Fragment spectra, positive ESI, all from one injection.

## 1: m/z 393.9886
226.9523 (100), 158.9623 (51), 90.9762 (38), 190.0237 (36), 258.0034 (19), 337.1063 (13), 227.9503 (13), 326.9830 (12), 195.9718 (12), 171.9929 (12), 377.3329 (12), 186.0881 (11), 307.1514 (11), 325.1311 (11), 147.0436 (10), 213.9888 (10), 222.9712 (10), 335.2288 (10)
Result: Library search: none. Formula candidates: C10H15NNaO8P2S+ 0.10. Observed at 9.9 min.

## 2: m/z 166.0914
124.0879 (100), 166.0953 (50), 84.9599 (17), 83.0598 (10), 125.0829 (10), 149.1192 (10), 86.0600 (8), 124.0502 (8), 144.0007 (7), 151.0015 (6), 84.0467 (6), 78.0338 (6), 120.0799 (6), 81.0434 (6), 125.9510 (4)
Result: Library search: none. No confident formula. Observed at 6.4 min.

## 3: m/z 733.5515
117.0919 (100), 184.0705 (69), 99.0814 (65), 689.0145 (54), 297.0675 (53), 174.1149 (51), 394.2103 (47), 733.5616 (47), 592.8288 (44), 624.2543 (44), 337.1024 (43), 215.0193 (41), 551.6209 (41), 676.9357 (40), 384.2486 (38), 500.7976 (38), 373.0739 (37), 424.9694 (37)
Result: Tentative composition C40H79NO8P+. What was isolated is the M+1 isotope of that ion. Observed at 5.4 min.

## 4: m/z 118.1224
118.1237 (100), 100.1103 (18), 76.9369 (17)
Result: Tentative composition C6H16NO+. A better scan would help confirm this. Observed at 7.8 min.

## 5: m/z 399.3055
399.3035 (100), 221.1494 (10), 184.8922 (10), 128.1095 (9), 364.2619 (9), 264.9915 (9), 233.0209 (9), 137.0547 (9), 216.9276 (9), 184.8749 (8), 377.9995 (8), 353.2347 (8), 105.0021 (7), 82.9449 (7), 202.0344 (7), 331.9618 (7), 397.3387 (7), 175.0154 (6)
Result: Tentative composition C28H40Na+. Another ion of the same compound would help confirm this. Observed at 8.9 min.

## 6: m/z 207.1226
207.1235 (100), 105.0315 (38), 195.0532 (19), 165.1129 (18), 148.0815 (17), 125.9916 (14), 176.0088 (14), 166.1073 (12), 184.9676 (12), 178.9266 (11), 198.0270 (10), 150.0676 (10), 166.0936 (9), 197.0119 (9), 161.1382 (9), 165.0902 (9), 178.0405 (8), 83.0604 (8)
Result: Tentative composition C10H15N4O+. This spectrum alone may not be enough to confirm it. Observed at 3.1 min.

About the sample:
MS platform: impact
Study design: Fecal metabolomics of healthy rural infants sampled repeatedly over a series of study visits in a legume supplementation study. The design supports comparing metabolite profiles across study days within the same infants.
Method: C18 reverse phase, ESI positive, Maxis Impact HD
Run type: blank
Project: Malawi Legume Study
Keywords: Stool, metabolomics
MassIVE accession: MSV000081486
